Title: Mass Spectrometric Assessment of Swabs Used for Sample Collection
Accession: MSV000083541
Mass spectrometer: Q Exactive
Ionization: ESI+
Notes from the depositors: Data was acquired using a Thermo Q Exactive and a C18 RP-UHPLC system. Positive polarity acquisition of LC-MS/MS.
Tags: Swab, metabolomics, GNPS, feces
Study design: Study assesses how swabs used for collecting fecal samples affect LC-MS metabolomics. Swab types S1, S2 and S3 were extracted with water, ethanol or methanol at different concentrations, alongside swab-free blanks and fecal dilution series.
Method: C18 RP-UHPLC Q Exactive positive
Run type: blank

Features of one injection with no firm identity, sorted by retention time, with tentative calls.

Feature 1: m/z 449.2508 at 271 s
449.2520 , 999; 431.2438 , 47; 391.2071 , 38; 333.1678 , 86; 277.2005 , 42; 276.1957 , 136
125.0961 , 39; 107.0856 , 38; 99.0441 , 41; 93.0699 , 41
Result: Ion C23H38NaO7+, likely [M+Na]+ of C23H38O7; structure open. This scan alone may not settle the call. Estimated probability 0.71.

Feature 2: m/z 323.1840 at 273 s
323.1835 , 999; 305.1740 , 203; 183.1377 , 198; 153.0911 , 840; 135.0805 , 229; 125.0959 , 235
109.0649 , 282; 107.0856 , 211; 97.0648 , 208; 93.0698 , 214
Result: Precursor loses H2O to 305.1740. Tentative formulas, best first: C18H27O5+ (95% of fragment height). If C18H27O5+: assigned ions: 153.0911 C9H13O2+, 109.0649 C7H9O+, 93.0698 C7H9+.

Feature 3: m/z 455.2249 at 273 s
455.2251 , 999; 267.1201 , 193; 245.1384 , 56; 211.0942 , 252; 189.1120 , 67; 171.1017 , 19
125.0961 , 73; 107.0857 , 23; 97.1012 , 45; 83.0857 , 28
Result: Peaks explained: 267.1201 C12H20NaO5+, 245.1384 C12H21O5+, 211.0942 C9H16NaO4+, 189.1120 C9H17O4+, 97.1012 C7H13+, 83.0857 C6H11+. Ion formula probably C21H36NaO9+.

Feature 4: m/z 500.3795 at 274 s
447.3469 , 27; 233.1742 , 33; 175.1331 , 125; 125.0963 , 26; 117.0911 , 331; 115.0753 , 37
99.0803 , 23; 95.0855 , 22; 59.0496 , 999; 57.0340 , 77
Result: Fragments: 175.1331 C9H19O3+, 117.0911 C6H13O2+, 59.0496 C3H7O+, 57.0340 C3H5O+. Likely PPG (8), CC(O)COC(C)COC(C)COC(C)COC(C)COC(C)COC(C)COC(C)CO (C24H50O9, [M+NH4]+). Class: Organooxygen compounds. Estimated probability 0.72.
Structure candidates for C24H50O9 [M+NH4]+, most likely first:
  PPG (8), CC(O)COC(C)COC(C)COC(C)COC(C)COC(C)COC(C)COC(C)CO, p=72%
  CC(O)COC(C)COC(C)COC(C)COCC(C)OCC(C)OCC(C)OCC(C)O, p=6%
  other, p=22%

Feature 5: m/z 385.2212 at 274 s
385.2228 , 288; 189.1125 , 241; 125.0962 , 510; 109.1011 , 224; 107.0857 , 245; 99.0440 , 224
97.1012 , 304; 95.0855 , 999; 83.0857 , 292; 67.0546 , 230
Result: Ion formula probably C20H33O7+. This scan alone may not settle the call. Estimated probability 0.81.

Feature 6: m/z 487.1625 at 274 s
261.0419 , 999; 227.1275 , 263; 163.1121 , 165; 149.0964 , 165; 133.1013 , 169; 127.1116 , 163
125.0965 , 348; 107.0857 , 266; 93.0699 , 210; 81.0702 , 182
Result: Tentative formulas, best first: C22H31O10S+ (100% of fragment height). If C22H31O10S+: main product ions: 261.0419 C10H13O6S+, 227.1275 C12H19O4+, 107.0857 C8H11+, 93.0699 C7H9+.

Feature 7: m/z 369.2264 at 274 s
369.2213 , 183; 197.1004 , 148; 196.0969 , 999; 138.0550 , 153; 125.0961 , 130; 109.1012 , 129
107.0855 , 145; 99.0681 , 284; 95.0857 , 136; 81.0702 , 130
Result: Ion formula probably C20H33O6+. This ion alone may not settle the call. Much of the strong signal is not assigned to this ion.

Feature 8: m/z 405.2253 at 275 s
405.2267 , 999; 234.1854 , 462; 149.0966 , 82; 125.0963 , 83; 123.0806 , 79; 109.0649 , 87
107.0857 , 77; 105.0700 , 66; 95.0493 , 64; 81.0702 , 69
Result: Ion formula probably C21H34NaO6+. This scan alone may not settle the call. Estimated probability 0.82.

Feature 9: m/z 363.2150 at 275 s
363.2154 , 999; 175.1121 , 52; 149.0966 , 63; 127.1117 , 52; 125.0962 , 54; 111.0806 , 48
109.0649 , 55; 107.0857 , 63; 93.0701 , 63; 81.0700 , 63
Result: Main product ions: 107.0857 C8H11+, 93.0701 C7H9+, 81.0700 C6H9+. Ion formula probably C21H31O5+. Estimated probability 0.74.

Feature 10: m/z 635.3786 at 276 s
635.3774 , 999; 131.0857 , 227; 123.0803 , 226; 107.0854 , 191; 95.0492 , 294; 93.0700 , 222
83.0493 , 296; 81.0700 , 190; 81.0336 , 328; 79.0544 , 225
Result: Tentative formulas, best first: C35H55O10+ (96% of fragment height). If C35H55O10+: peaks explained: 83.0493 C5H7O+, 81.0336 C5H5O+. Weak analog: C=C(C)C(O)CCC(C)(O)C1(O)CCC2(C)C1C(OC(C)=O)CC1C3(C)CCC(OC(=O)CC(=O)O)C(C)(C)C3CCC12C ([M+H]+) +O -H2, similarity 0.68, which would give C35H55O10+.

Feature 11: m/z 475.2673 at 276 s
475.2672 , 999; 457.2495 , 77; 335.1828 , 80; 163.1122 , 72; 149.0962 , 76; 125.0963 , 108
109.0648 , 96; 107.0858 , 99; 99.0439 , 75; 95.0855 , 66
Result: Small ions: 149.0962 C10H13O+, 109.0648 C7H9O+, 107.0858 C8H11+. Tentative formulas, best first: C27H39O7+ (89% of fragment height). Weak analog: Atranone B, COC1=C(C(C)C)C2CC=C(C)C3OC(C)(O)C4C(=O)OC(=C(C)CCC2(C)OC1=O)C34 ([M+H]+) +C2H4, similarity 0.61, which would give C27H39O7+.

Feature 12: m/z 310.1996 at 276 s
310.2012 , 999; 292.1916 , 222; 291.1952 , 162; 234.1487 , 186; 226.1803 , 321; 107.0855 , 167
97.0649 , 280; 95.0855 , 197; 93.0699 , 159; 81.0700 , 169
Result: Small ions: 97.0649 C6H9O+, 95.0855 C7H11+, 81.0700 C6H9+.

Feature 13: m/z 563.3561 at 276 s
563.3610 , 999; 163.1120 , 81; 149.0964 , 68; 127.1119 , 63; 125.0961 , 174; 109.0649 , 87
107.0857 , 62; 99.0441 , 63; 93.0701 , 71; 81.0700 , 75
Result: Ion formula probably C32H51O8+. This scan alone may not settle the call. Estimated probability 0.69.

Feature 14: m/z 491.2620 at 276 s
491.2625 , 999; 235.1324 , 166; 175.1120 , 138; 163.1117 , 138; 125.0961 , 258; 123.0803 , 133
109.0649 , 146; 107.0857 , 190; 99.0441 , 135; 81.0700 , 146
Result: Fragment formulas: 235.1324 C14H19O3+, 175.1120 C12H15O+, 163.1117 C11H15O+, 109.0649 C7H9O+, 107.0857 C8H11+, 81.0700 C6H9+. Ion formula probably C25H40NaO8+. Estimated probability 0.59.

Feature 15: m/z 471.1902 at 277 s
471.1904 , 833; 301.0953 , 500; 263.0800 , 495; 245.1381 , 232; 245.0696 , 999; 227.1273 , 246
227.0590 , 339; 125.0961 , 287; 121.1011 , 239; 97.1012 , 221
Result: Small ions: 97.1012 C7H13+.

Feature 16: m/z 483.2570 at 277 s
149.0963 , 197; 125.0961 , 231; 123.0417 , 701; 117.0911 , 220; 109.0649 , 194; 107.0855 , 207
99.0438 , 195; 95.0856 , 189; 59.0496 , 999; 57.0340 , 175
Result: Small ions: 117.0911 C6H13O2+, 107.0855 C8H11+, 59.0496 C3H7O+. Tentative formulas, best first: C23H40NaO9+ (100% of fragment height).

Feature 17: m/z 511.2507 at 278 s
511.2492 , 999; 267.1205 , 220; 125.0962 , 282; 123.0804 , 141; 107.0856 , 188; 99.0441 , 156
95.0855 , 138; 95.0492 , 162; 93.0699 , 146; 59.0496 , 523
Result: Assigned ions: 267.1205 C12H20NaO5+, 107.0856 C8H11+, 99.0441 C5H7O2+, 95.0492 C6H7O+, 93.0699 C7H9+, 59.0496 C3H7O+. Ion C24H40NaO10+, likely [M+Na]+ of C24H40O10; structure open. Estimated probability 0.75.

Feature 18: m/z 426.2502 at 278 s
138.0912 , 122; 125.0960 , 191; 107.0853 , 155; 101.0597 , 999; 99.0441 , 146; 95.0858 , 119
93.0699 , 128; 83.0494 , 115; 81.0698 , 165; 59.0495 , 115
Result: Small ions: 107.0853 C8H11+, 101.0597 C5H9O2+, 81.0698 C6H9+.

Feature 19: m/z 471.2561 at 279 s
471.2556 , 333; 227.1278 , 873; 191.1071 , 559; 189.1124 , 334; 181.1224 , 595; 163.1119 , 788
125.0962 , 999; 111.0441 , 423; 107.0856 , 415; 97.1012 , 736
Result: Peaks explained: 227.1278 C12H19O4+, 163.1119 C11H15O+. Ion C24H39O9+, likely [M+H]+ of C24H38O9; structure open. Estimated probability 0.76.

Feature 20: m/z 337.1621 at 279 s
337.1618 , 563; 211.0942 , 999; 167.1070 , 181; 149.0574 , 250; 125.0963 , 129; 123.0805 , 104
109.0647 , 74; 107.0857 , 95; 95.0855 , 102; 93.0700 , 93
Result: Main product ions: 211.0942 C9H16NaO4+, 167.1070 C10H15O2+, 149.0574 C7H10NaO2+, 107.0857 C8H11+, 95.0855 C7H11+, 93.0700 C7H9+. Ion formula probably C16H26NaO6+. Estimated probability 0.69.

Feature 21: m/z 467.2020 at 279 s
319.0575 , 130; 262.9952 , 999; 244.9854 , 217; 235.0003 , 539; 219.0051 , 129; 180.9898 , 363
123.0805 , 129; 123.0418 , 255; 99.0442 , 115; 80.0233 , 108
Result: Small ions: 99.0442 C5H7O2+.

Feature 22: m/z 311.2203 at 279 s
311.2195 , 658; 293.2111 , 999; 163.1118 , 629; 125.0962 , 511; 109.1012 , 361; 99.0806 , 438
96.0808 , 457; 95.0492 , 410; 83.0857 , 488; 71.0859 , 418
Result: Precursor loses H2O to 293.2111. Small ions: 163.1118 C11H15O+, 96.0808 C6H10N+, 83.0857 C6H11+.

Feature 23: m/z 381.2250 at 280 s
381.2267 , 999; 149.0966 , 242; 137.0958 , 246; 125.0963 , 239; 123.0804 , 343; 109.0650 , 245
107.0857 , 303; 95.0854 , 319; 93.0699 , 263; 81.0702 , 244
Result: Main product ions: 137.0958 C9H13O+, 109.0650 C7H9O+, 107.0857 C8H11+, 95.0854 C7H11+, 93.0699 C7H9+, 81.0702 C6H9+. Ion formula probably C21H33O6+. Estimated probability 0.64.

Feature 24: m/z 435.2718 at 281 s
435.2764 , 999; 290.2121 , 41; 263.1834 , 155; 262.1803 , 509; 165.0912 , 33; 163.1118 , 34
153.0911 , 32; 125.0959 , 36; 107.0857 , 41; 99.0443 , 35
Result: Small ions: 163.1118 C11H15O+, 107.0857 C8H11+, 99.0443 C5H7O2+.

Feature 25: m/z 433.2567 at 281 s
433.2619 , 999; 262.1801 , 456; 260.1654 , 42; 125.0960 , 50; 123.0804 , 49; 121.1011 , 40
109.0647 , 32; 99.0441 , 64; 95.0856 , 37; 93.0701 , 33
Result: Small ions: 99.0441 C5H7O2+, 95.0856 C7H11+, 93.0701 C7H9+.

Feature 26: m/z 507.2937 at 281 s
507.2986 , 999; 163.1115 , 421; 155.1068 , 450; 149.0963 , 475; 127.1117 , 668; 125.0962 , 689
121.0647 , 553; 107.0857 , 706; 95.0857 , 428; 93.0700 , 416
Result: Small ions: 127.1117 C8H15O+, 121.0647 C8H9O+, 107.0857 C8H11+. Tentative formulas, best first: C28H43O8+ (96% of fragment height).

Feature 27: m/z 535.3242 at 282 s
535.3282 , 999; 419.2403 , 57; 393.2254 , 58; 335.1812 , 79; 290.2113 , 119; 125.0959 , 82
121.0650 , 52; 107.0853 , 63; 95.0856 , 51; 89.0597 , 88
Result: Small ions: 121.0650 C8H9O+, 107.0853 C8H11+, 89.0597 C4H9O2+. Often a marker: 89.0597 (polyethylene glycol unit); isomers are possible.

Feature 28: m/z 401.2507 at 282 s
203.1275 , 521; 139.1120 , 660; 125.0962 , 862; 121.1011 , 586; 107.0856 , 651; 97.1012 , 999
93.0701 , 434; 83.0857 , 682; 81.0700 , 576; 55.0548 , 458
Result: Assigned ions: 139.1120 C9H15O+, 107.0856 C8H11+, 97.1012 C7H13+, 83.0857 C6H11+. Ion C21H37O7+, likely [M+H]+ of C21H36O7; structure open. Estimated probability 0.77.
Structure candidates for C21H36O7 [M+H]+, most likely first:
  Bonactin, CCC(O)CC1CCC(C(C)C(=O)OC(C)CC2CCC(C(C)C(=O)O)O2)O1, p=10%
  other, p=90%

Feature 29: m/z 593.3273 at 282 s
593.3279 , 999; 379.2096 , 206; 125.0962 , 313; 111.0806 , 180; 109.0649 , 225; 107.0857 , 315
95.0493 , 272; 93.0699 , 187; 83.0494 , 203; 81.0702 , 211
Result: Small ions: 109.0649 C7H9O+, 107.0857 C8H11+, 95.0493 C6H7O+. Tentative formulas, best first: C30H50NaO10+ (100% of fragment height); C39H45O5+ (94% of fragment height).

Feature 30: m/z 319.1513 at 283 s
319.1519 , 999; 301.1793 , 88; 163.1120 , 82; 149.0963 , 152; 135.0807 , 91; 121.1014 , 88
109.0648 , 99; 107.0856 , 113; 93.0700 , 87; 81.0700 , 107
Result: Assigned ions: 149.0963 C10H13O+, 109.0648 C7H9O+, 107.0856 C8H11+, 81.0700 C6H9+. Ion C16H24NaO5+, likely [M+Na]+ of C16H24O5; structure open. Estimated probability 0.85.

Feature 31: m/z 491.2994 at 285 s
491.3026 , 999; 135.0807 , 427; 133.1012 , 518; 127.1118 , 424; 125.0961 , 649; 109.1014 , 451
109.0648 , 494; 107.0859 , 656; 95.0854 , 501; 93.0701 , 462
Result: Peaks explained: 133.1012 C10H13+, 107.0859 C8H11+. Ion formula probably C28H43O7+. Estimated probability 0.83.

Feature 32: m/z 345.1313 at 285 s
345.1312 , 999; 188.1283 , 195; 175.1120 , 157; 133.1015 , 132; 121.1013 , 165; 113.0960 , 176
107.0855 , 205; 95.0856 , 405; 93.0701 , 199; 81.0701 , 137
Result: Ion formula probably C17H22NaO6+. This ion alone may not settle the call. Estimated probability 0.71.

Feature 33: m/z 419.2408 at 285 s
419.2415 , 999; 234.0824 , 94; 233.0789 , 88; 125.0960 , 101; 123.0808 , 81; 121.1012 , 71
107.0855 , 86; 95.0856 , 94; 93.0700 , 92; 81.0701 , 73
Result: Ion formula probably C22H36NaO6+. This scan alone may not settle the call. Estimated probability 0.72.

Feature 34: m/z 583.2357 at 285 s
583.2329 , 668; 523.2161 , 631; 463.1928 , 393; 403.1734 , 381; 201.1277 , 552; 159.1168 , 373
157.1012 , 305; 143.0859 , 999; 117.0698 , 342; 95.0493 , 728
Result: Precursor loses C2H4O2 to 523.2161, C6H12O6 to 403.1734. Small ions: 159.1168 C12H15+, 143.0859 C11H11+, 95.0493 C6H7O+.
